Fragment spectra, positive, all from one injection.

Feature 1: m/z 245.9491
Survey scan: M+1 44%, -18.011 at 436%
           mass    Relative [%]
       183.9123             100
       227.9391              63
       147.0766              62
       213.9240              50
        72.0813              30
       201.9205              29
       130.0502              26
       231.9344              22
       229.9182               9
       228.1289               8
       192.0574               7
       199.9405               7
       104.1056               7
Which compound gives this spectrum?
Reads as inorganic or metal-containing ion. (p = 0.80). Elutes at 1.0 min. Energy setting: 32.

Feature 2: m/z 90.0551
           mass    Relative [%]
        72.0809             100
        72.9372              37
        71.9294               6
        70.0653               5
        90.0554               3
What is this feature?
Tentative composition C3H8NO2+. Possibly formed in the source. Some main peaks are unassigned, so the spectrum may be mixed. The spectrum may be mixed. Elutes at 1.0 min. Energy setting: 32.

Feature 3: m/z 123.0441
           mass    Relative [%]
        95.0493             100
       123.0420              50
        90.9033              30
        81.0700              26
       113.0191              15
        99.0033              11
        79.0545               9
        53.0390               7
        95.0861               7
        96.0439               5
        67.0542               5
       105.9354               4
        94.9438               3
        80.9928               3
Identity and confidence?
Neutral losses: CO to 95.0493. By mass alone: 95.0493 C6H7O+, 79.0545 C6H7+, 53.0390 C4H5+. No formula scored well. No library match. The spectrum may be mixed. Elutes at 1.0 min. Energy setting: 32.

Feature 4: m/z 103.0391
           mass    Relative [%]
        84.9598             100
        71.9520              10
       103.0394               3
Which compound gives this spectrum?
Tentative composition C4H7O3+. Possibly formed in the source. Some main peaks are unassigned, so the spectrum may be mixed. The spectrum may be mixed. Elutes at 1.0 min. Energy setting: 32.

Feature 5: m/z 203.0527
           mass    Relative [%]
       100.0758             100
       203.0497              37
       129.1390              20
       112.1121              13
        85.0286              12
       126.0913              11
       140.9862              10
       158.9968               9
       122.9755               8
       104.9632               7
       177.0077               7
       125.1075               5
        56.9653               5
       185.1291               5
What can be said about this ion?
Tentative composition C6H12NaO6+. Some main peaks are unassigned, so the spectrum may be mixed. The spectrum may be mixed. Elutes at 1.0 min. Energy setting: 32.

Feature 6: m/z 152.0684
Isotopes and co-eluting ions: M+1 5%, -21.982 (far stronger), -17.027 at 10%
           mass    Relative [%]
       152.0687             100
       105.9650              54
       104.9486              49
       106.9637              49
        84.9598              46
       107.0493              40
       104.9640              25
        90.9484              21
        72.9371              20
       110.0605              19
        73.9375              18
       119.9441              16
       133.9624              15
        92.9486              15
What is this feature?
Tentative composition C6H11NNaO2+. Another ion of the same compound would help confirm this. Some main peaks are unassigned, so the spectrum may be mixed. Elutes at 1.0 min. Energy setting: 32.

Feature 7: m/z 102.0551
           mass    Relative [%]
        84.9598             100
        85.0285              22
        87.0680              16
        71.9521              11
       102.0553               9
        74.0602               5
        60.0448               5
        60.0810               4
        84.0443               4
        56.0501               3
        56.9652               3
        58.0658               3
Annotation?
Composition C4H8NO2+; not identified further. Some main peaks are unassigned, so the spectrum may be mixed. The spectrum may be mixed. Elutes at 1.0 min. Energy setting: 32.

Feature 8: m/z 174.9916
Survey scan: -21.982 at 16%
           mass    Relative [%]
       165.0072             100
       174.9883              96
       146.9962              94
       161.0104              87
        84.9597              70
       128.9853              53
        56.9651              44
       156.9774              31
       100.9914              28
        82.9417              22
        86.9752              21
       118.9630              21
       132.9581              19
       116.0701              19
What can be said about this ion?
Reads as calcium adduct ion (CaC4H7O5+). A better scan would help confirm this. (p = 0.90). Elutes at 1.0 min. Energy setting: 32.

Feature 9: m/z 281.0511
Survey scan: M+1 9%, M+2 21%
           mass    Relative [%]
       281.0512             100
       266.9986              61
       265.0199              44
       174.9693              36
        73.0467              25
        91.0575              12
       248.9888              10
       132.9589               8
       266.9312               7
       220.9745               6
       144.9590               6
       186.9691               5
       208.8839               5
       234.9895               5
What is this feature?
Reads as siloxane background ion. (p = 0.95). Elutes at 1.0 min. Energy setting: 32.

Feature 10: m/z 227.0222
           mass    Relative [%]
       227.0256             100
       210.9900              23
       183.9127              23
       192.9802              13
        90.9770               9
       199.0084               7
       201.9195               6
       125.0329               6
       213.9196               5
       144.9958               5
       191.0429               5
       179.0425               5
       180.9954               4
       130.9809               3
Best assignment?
Reads as inorganic or metal-containing ion. (p = 0.80) The spectrum may be mixed. Elutes at 1.0 min. Energy setting: 32.

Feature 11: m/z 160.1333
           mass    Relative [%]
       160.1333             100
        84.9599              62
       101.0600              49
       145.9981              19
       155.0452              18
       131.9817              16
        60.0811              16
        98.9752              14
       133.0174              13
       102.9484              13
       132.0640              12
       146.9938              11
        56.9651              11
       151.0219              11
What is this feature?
Neutral losses: C3H9N to 101.0600. Tentative composition C8H18NO2+. The spectrum may be mixed. Elutes at 1.0 min. Energy setting: 32.

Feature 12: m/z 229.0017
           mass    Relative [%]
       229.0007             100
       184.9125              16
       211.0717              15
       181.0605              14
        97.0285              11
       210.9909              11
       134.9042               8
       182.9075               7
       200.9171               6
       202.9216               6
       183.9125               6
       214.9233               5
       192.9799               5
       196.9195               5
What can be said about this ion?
Reads as inorganic or metal-containing ion. A better scan would help confirm this. (p = 0.78) The spectrum may be mixed. Elutes at 1.0 min. Energy setting: 32.

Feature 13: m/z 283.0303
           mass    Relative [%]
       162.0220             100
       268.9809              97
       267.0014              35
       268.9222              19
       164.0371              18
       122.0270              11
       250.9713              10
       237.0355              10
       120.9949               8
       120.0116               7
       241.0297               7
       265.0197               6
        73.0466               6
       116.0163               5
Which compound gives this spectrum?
Reads as inorganic or metal-containing ion. A better scan would help confirm this. (p = 0.78) The spectrum may be mixed. Elutes at 1.0 min. Energy setting: 32.

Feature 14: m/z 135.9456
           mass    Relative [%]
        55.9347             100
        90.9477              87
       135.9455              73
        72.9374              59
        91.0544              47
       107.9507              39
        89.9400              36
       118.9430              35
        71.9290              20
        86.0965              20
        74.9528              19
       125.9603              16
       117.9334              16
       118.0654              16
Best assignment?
Reads as inorganic or metal-containing ion. (p = 0.80) The spectrum may be mixed. Elutes at 1.0 min. Energy setting: 32.

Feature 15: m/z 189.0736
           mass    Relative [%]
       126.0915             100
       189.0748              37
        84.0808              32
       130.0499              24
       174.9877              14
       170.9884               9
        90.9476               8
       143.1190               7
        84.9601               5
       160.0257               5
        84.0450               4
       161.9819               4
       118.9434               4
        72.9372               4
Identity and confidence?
By mass alone: 130.0499 C5H8NO3+, 84.0808 C5H10N+. No formula scored well. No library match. The spectrum may be mixed. Elutes at 1.0 min. Energy setting: 32.

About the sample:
Species: Homo sapiens
Acquired on: Thermo Q Exactive HF-X Orbitrap
Study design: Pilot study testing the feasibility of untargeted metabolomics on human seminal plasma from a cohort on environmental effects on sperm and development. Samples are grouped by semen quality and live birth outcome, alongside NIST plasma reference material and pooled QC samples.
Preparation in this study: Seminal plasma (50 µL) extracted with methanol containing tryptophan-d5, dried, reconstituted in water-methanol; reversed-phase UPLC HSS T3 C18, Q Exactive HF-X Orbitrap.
Run type: standard
Material: NIST SRM 1950 blood plasma
This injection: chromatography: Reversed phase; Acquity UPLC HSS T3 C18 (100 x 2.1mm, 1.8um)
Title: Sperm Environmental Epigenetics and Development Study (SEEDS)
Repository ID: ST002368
